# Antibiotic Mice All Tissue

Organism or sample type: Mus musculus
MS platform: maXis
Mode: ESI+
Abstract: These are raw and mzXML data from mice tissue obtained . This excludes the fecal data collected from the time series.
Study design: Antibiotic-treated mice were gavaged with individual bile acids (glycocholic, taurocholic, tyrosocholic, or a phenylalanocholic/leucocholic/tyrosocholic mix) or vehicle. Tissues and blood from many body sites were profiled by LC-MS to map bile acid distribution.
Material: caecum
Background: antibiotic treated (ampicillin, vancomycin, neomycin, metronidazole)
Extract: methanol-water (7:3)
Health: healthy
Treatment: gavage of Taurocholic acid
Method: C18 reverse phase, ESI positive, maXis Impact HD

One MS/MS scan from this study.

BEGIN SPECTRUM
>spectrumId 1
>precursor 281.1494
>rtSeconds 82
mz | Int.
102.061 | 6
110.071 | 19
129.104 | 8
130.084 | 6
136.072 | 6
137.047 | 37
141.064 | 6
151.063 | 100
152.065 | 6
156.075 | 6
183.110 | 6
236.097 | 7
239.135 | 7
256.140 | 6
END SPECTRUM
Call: Likely formula C14H20N2O4 ([M+H]+, ion C14H21N2O4+). A better scan would help confirm this.
Annotated peaks: m/z 151.063 C8H9NO2+•; m/z 137.047 C7H7NO2+•
